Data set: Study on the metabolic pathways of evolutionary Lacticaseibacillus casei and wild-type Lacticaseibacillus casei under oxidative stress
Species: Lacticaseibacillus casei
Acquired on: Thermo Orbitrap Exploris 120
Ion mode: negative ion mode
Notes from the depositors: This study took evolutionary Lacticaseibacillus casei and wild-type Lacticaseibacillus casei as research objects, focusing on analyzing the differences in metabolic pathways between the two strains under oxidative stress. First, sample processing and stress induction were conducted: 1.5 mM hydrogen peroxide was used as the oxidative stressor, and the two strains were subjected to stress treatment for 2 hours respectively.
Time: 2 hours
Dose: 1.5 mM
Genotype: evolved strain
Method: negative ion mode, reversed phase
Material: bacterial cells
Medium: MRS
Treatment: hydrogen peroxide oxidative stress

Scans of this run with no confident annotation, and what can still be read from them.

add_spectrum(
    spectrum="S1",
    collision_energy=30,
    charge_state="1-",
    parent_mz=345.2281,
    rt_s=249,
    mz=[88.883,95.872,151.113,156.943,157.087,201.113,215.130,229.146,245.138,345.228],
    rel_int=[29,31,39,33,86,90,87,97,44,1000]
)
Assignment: Ion formula probably C18H33O6-. A better scan would help confirm this.

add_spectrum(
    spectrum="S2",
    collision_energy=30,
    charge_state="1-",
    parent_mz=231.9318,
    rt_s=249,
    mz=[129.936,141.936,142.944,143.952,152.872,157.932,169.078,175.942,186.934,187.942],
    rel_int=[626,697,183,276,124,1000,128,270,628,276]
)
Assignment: Likely inorganic or metal-containing ion.

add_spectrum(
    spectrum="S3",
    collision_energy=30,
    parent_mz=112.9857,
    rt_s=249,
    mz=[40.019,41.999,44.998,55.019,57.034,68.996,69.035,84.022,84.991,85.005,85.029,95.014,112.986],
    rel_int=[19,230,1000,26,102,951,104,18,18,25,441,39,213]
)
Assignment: Ion formula C2F3O2-; adduct and structure open. Much of the strong signal is not assigned to this ion.

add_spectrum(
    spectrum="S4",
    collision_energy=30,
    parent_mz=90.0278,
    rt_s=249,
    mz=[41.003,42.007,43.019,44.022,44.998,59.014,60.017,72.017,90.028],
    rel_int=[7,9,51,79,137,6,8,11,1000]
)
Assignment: Ion formula C3H5O3-; adduct and structure open. The selected precursor is its M+1 isotope peak.

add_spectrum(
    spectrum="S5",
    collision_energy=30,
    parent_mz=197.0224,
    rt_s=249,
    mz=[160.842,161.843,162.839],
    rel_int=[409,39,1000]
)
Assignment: Likely inorganic or metal-containing ion. The spectrum may be mixed.

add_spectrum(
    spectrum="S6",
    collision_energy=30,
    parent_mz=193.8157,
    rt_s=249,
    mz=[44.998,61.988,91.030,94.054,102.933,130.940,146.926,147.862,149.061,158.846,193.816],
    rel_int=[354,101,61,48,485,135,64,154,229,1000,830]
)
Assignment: Likely inorganic or metal-containing ion. The spectrum may be mixed.

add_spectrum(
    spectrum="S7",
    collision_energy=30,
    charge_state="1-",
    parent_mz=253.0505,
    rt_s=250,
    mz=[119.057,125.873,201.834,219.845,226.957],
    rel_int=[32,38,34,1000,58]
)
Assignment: Ion formula probably C15H9O4-. A better scan would help confirm this. Much of the strong signal is not assigned to this ion.

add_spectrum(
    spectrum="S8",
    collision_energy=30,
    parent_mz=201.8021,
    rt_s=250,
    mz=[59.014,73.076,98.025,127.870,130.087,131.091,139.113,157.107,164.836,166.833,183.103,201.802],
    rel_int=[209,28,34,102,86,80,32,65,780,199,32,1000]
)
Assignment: Likely inorganic or metal-containing ion.

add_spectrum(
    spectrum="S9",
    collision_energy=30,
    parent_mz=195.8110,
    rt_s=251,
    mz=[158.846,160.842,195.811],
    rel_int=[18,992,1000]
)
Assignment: Likely inorganic or metal-containing ion.

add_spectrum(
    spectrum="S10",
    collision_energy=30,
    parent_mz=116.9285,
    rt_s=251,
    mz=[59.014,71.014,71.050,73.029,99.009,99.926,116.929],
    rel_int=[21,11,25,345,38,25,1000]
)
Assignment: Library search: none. Formula: undetermined. The spectrum may be mixed.

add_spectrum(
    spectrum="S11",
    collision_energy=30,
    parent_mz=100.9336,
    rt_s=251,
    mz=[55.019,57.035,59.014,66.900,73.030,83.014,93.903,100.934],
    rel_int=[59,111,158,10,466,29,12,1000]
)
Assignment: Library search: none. Formula: undetermined. The spectrum may be mixed.

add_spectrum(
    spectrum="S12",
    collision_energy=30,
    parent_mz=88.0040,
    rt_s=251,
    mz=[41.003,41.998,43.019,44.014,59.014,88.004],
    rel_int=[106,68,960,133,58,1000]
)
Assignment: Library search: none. Formula: undetermined. Neutral losses: CO2 to 44.014. Small ions: 41.003 C2HO-.

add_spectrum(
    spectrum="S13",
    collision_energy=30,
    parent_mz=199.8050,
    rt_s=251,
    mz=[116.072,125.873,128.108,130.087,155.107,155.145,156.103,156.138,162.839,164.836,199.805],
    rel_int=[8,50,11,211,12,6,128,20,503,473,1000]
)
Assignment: Likely inorganic or metal-containing ion. A better scan would help confirm this.

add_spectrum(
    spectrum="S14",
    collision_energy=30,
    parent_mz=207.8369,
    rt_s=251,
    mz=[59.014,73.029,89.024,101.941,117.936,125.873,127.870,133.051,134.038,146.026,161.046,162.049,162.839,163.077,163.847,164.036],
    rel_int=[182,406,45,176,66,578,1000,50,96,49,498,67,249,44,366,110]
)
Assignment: Likely inorganic or metal-containing ion. The spectrum may be mixed.

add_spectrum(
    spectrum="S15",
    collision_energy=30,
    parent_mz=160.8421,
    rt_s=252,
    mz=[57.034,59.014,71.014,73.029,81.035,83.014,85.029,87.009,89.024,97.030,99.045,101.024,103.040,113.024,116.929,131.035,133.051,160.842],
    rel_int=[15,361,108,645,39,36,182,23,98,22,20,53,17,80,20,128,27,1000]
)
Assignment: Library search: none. Formula: undetermined. The spectrum may be mixed.
